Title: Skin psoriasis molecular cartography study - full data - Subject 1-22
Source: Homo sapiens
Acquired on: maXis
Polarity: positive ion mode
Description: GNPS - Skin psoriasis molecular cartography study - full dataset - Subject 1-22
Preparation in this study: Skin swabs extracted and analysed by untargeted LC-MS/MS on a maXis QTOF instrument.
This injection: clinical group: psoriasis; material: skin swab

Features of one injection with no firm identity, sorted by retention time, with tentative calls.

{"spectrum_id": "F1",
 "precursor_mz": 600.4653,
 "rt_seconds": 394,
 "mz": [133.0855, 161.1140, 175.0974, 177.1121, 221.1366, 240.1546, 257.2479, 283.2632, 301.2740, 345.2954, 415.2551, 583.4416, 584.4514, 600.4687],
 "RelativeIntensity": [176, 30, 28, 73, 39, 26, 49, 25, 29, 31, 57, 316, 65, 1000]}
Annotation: Tentatively Polidocanol, CCCCCCCCCCCCOCCOCCOCCOCCOCCOCCOCCOCCOCCO or a related isomer (C30H62O10, [M+NH4]+). Class: Organooxygen compounds. Confidence 0.67.
Annotated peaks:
  m/z 133.0855 C6H13O3+
  m/z 175.0974 C8H15O4+
  m/z 177.1121 C8H17O4+
  m/z 221.1366 C10H21O5+
  m/z 257.2479 C16H33O2+
  m/z 283.2632 C18H35O2+
  m/z 301.2740 C18H37O3+
  m/z 415.2551 C18H39O10+
  m/z 583.4416 C30H63O10+
  m/z 600.4687 C30H66NO10+ (precursor)
Possible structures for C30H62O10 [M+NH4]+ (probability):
  Polidocanol, CCCCCCCCCCCCOCCOCCOCCOCCOCCOCCOCCOCCOCCO, p=67%
  none of these, p=33%

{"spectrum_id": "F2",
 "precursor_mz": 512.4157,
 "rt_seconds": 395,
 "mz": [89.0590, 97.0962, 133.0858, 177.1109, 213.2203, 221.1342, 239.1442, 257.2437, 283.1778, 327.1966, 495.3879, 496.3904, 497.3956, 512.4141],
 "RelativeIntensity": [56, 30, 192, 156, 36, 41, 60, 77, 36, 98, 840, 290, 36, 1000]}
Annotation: Tentatively Dodecylheptaglycol, CCCCCCCCCCCCOCCOCCOCCOCCOCCOCCOCCO or a related isomer (C26H54O8, [M+NH4]+). Class: Organooxygen compounds. Confidence 0.51.
Annotated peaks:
  m/z 89.0590 C4H9O2+
  m/z 133.0858 C6H13O3+
  m/z 177.1109 C8H17O4+
  m/z 213.2203 C14H29O+
  m/z 495.3879 C26H55O8+
  m/z 512.4141 C26H58NO8+ (precursor)
Possible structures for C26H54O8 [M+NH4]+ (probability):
  Dodecylheptaglycol, CCCCCCCCCCCCOCCOCCOCCOCCOCCOCCOCCO, p=51%
  none of these, p=49%

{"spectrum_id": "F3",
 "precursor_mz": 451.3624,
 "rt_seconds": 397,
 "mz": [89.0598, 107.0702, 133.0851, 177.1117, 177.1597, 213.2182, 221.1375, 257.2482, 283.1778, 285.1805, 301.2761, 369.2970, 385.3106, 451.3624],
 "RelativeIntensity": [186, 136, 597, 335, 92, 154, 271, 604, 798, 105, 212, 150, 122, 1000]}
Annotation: C24H51O7+; most likely C24H50O7 as [M+H]+. No structure assigned. Class: Organooxygen compounds. Confidence 0.82.
Annotated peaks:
  m/z 107.0702 C4H11O3+
  m/z 257.2482 C16H33O2+
  m/z 369.2970 C22H41O4+
  m/z 451.3624 C24H51O7+ (precursor)
Possible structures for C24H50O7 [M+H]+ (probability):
  Hexaethylene glycol monododecyl ether, CCCCCCCCCCCCOCCOCCOCCOCCOCCOCCO, p=38%
  CCCCCCCCOCCOCCOCCOCCOCCOCCCCCCO, p=8%
  CCCCCCCCCCCCC(O)COCCOCCOCCOCCOCCO, p=4%
  CCCCCCCOCCOCCOCCOCCOCCOCCOCCCCC, p=4%
  CCCCCCCC(CCCC)OCCOCCOCCOCCOCCOCCO, p=4%
  none of these, p=42%

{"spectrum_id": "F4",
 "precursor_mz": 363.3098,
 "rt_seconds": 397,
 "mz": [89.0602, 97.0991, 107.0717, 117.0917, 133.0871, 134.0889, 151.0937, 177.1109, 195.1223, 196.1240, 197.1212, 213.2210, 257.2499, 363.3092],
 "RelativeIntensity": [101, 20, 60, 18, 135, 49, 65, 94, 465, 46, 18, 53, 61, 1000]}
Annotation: Tentatively 3,6,9,12-Tetraoxatetracosan-1-ol, CCCCCCCCCCCCOCCOCCOCCOCCO or a related isomer (C20H42O5, [M+H]+). A better scan would help confirm this. Confidence 0.54.
Annotated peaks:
  m/z 195.1223 C8H19O5+
  m/z 213.2210 C14H29O+
  m/z 363.3092 C20H43O5+ (precursor)
Possible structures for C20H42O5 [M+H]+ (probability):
  3,6,9,12-Tetraoxatetracosan-1-ol, CCCCCCCCCCCCOCCOCCOCCOCCO, p=13%
  2-[2-[2-[2-(3-methylundecoxy)ethoxy]ethoxy]ethoxy]ethanol, CCCCCCCCC(C)CCOCCOCCOCCOCCO, p=3%
  none of these, p=84%

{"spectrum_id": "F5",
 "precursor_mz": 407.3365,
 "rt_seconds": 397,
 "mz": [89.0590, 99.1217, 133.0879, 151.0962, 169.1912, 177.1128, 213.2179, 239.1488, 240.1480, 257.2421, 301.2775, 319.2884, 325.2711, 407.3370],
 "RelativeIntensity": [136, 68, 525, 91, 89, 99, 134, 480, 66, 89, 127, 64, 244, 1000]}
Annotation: Composition C22H47O6+; not identified further.

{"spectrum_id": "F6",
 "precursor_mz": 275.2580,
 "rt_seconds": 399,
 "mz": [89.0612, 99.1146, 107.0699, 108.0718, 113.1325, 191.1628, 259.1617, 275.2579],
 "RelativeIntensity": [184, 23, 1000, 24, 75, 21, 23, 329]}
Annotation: Likely 2-(2-dodecoxyethoxy)ethanol, CCCCCCCCCCCCOCCOCCO or a close isomer (C16H34O3, [M+H]+). Confidence 0.79.
Annotated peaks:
  m/z 107.0699 C4H11O3+
  m/z 113.1325 C8H17+
  m/z 275.2579 C16H35O3+ (precursor)
Possible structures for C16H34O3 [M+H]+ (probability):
  2-(2-dodecoxyethoxy)ethanol, CCCCCCCCCCCCOCCOCCO, p=79%
  none of these, p=21%

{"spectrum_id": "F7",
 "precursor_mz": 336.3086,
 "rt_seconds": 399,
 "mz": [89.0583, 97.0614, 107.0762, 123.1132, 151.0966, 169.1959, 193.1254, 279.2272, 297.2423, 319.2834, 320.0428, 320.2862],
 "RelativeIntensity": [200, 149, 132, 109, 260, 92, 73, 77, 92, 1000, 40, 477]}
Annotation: Ion formula probably C18H42NO4+. A better scan would help confirm this. Confidence 0.73.
Annotated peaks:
  m/z 151.0966 C6H15O4+
  m/z 169.1959 C12H25+
  m/z 319.2834 C18H39O4+
Possible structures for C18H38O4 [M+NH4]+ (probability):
  Triethylene Glycol Monododecyl Ether, CCCCCCCCCCCCOCCOCCOCCO, p=10%
  none of these, p=90%

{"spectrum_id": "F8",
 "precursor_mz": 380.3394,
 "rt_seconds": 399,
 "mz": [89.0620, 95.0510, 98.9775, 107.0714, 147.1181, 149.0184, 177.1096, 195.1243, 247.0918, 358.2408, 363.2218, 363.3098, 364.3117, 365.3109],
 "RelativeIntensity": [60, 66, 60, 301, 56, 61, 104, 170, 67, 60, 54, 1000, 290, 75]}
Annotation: Likely 3,6,9,12-Tetraoxatetracosan-1-ol, CCCCCCCCCCCCOCCOCCOCCOCCO or a close isomer (C20H42O5, [M+NH4]+). A better scan would help confirm this. Confidence 0.76.
Annotated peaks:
  m/z 363.3098 C20H43O5+
Possible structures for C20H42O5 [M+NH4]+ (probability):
  3,6,9,12-Tetraoxatetracosan-1-ol, CCCCCCCCCCCCOCCOCCOCCOCCO, p=76%
  none of these, p=24%

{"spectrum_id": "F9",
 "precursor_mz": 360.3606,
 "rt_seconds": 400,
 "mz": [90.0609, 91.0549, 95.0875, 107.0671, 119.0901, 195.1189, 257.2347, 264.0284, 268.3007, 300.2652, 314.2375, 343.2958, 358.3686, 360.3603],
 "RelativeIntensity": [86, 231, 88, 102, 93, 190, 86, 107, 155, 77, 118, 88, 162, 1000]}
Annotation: Tentatively Cetalkonium, CCCCCCCCCCCCCCCC[N+](C)(C)Cc1ccccc1 or a related isomer (C25H46N, [M]+).

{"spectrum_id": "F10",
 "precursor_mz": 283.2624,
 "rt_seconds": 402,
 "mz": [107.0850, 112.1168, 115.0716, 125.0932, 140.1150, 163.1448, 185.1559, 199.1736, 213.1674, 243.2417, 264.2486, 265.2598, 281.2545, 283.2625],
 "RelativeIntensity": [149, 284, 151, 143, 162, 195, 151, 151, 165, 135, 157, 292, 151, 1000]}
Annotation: Composition C18H35O2+; not identified further. A better scan would help confirm this. Much of the strong signal is not assigned to this ion.

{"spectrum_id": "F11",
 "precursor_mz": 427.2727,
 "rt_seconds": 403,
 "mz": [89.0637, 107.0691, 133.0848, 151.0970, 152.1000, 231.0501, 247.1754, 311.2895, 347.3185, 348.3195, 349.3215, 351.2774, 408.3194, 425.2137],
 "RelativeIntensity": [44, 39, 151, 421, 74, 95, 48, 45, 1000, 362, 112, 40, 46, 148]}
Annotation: Ion formula probably C20H43O7S+. A better scan would help confirm this.

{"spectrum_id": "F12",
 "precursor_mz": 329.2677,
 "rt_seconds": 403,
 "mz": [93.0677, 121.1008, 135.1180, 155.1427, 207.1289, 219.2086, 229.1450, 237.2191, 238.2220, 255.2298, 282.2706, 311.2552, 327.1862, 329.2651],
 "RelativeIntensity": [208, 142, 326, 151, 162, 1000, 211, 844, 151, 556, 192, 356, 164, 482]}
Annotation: Composition C19H37O4+; not identified further. A better scan would help confirm this.

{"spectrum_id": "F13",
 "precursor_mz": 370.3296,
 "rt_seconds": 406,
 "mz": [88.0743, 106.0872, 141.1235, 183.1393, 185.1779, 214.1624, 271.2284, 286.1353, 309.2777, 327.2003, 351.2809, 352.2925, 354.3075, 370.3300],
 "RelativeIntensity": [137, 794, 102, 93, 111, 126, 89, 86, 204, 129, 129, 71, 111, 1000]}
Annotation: Ion formula probably C22H44NO3+. Confidence 0.81.
Annotated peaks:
  m/z 106.0872 C4H12NO2+
  m/z 271.2284 C16H31O3+
  m/z 309.2777 C20H37O2+
  m/z 370.3300 C22H44NO3+ (precursor)

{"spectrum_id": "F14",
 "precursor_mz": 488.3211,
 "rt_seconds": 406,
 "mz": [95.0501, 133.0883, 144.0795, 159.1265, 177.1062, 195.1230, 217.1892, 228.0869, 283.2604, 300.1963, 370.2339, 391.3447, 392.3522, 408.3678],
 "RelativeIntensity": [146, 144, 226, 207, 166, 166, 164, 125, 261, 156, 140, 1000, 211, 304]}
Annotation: Ion formula probably C22H50NO8S+. A better scan would help confirm this.

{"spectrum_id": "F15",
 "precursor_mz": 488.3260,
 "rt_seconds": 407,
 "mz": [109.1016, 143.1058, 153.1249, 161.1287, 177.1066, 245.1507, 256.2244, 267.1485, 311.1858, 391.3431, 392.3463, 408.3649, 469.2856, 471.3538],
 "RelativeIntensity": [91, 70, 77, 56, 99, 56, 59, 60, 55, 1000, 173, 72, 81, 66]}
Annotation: Tentatively CCCCCCCCCCCCCCOCCOCCOCCOCCOS(=O)(=O)O or a related isomer (C22H46O8S, [M+NH4]+). Class: Organic sulfuric acids and derivatives. A better scan would help confirm this. Confidence 0.57.
Annotated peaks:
  m/z 109.1016 C8H13+
  m/z 143.1058 C8H15O2+
  m/z 391.3431 C22H47O5+
Possible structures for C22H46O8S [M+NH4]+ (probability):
  CCCCCCCCCCCCCCOCCOCCOCCOCCOS(=O)(=O)O, p=57%
  none of these, p=43%

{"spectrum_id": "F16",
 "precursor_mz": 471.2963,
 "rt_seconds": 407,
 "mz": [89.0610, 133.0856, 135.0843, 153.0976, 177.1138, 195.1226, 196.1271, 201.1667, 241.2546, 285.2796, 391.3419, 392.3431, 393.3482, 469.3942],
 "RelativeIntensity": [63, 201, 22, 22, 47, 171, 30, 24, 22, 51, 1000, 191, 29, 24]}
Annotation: Tentatively CCCCCCCCCCCCCCOCCOCCOCCOCCOS(=O)(=O)O or a related isomer (C22H46O8S, [M+H]+). Confidence 0.70.
Annotated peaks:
  m/z 133.0856 C6H13O3+
  m/z 195.1226 C8H19O5+
  m/z 285.2796 C18H37O2+
  m/z 391.3419 C22H47O5+
Possible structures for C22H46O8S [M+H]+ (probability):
  CCCCCCCCCCCCCCOCCOCCOCCOCCOS(=O)(=O)O, p=70%
  none of these, p=30%

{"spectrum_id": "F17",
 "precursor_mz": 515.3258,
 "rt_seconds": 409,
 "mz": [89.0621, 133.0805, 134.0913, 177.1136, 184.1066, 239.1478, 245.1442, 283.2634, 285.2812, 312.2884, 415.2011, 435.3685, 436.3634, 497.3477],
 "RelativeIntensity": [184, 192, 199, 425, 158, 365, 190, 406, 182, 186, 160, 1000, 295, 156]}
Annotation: Composition C24H51O9S+; not identified further. A better scan would help confirm this.

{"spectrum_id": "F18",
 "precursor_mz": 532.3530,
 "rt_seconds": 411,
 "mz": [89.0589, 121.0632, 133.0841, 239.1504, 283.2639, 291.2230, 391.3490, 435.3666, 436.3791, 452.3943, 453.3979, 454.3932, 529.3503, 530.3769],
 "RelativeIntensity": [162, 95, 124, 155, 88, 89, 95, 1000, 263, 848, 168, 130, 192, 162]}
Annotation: Ion formula probably C24H54NO9S+. A better scan would help confirm this.

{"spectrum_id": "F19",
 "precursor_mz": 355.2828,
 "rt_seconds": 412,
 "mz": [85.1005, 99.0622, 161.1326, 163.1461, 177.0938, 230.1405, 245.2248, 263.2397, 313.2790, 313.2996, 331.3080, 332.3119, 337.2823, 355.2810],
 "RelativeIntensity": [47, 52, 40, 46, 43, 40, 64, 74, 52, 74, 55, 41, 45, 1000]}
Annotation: Composition C21H39O4+; not identified further. A better scan would help confirm this.

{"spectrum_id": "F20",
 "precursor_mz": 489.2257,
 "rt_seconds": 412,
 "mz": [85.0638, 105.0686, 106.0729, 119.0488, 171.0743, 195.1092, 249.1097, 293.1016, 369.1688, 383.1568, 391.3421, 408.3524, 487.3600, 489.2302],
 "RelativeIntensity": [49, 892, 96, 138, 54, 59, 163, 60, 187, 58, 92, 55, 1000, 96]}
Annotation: Ion formula probably C30H33O6+. Another ion of the same compound would help confirm this. Confidence 0.73.
Annotated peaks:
  m/z 85.0638 C5H9O+
  m/z 105.0686 C8H9+
  m/z 119.0488 C8H7O+
  m/z 293.1016 C15H17O6+
  m/z 369.1688 C22H25O5+
  m/z 489.2302 C30H33O6+ (precursor)

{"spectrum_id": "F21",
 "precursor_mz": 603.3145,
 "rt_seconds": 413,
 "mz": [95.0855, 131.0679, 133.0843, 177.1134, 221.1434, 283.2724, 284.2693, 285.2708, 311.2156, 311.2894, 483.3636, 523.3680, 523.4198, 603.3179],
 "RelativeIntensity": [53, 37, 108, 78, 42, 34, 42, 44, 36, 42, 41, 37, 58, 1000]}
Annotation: Ion formula probably C29H43N6O8+. The call may need more than this one scan. Confidence 0.51.
Annotated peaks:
  m/z 95.0855 C7H11+
  m/z 284.2693 C16H34N3O+
  m/z 311.2894 C16H35N6+
  m/z 603.3179 C29H43N6O8+ (precursor)
Possible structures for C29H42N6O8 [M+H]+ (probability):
  CC(C)C(N)C(=O)N1CCCC1C(=O)NC(Cc1ccc(O)cc1)C(=O)N1CCCC1C(=O)NC(CCC(N)=O)C(=O)O, p=20%
  none of these, p=80%

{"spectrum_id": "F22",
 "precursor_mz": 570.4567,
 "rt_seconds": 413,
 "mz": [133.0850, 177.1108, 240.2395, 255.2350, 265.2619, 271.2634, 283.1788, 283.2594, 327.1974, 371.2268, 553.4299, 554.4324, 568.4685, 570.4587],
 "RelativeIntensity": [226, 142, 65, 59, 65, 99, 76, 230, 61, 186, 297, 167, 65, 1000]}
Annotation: Ion formula probably C29H64NO9+.

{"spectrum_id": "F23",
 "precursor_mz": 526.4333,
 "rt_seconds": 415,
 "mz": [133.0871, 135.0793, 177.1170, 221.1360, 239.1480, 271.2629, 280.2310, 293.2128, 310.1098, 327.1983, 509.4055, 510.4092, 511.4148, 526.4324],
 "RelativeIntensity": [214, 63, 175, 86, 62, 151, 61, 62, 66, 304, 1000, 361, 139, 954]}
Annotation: Ion formula probably C27H60NO8+. A better scan would help confirm this.

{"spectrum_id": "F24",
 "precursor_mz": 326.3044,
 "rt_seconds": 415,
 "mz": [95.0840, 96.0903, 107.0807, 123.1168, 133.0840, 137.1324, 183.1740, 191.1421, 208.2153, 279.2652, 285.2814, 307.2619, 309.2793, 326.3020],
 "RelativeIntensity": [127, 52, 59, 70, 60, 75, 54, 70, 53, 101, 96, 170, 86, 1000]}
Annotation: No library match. No confident formula. Neutral losses: NH3 to 309.2793. Small ions: 137.1324 C10H17+, 123.1168 C9H15+, 107.0807 C3H11N2O2+.

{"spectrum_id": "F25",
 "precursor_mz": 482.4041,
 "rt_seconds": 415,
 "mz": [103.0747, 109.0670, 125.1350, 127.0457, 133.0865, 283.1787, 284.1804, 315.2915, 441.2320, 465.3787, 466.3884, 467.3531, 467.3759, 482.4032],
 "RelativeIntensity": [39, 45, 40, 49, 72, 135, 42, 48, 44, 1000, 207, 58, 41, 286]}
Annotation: Ion formula probably C25H56NO7+. Another ion of the same compound would help confirm this. Confidence 0.75.
Annotated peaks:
  m/z 465.3787 C25H53O7+
  m/z 482.4032 C25H56NO7+ (precursor)

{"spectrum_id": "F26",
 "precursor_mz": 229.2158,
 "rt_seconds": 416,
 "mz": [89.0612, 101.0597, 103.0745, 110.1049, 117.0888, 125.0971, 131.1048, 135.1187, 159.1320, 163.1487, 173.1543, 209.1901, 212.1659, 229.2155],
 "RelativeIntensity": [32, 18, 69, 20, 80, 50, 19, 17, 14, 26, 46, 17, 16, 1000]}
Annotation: C14H29O2+; most likely C14H28O2 as [M+H]+. No structure assigned.

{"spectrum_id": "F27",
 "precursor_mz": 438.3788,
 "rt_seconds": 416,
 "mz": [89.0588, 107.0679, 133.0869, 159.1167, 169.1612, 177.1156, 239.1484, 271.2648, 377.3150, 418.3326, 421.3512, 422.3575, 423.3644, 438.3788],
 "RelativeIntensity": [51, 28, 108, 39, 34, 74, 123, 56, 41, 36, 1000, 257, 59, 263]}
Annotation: C23H52NO6+; most likely C23H48O6 as [M+NH4]+. No structure assigned. A better scan would help confirm this. Confidence 0.72.
Annotated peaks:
  m/z 239.1484 C10H23O6+
  m/z 421.3512 C23H49O6+
  m/z 438.3788 C23H52NO6+ (precursor)
Possible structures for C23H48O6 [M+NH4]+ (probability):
  2-[2-[2-[2-(2-tridecoxyethoxy)ethoxy]ethoxy]ethoxy]ethanol, CCCCCCCCCCCCCOCCOCCOCCOCCOCCO, p=10%
  CC(C)CCCCCCCCCCOCCOCCOCCOCCOCCO, p=3%
  none of these, p=87%

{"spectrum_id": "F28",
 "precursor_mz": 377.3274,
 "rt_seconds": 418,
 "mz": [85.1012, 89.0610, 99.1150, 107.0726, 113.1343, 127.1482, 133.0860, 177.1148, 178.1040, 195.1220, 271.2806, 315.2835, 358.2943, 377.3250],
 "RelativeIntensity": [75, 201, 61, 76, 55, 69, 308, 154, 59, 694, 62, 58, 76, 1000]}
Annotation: C21H45O5+; most likely C21H44O5 as [M+H]+. No structure assigned. A better scan would help confirm this. Confidence 0.87.
Annotated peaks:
  m/z 85.1012 C6H13+
  m/z 127.1482 C9H19+
  m/z 195.1220 C8H19O5+
  m/z 377.3250 C21H45O5+ (precursor)
Possible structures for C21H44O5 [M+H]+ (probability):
  2-[2-[2-(2-tridecoxyethoxy)ethoxy]ethoxy]ethanol, CCCCCCCCCCCCCOCCOCCOCCOCCO, p=29%
  none of these, p=71%

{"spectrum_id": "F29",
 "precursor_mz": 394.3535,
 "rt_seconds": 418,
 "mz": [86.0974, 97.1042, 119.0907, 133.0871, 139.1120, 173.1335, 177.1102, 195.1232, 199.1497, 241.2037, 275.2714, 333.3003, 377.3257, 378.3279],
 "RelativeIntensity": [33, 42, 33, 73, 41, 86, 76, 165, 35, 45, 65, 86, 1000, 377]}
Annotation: C21H48NO5+; most likely C21H44O5 as [M+NH4]+. No structure assigned. Class: Organooxygen compounds. A better scan would help confirm this. Confidence 0.92.
Annotated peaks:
  m/z 139.1120 C9H15O+
  m/z 173.1335 C13H17+
  m/z 195.1232 C8H19O5+
  m/z 275.2714 C20H35+
  m/z 333.3003 C19H41O4+
  m/z 377.3257 C21H45O5+
Possible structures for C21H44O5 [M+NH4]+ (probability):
  2-[2-[2-(2-tridecoxyethoxy)ethoxy]ethoxy]ethanol, CCCCCCCCCCCCCOCCOCCOCCOCCO, p=21%
  2-[2-[2-[2-(11-methyldodecoxy)ethoxy]ethoxy]ethoxy]ethanol, CC(C)CCCCCCCCCCOCCOCCOCCOCCO, p=9%
  CCCCCCCCCC(C)CCOCCOCCOCCOCCO (in silico), p=3%
  none of these, p=67%
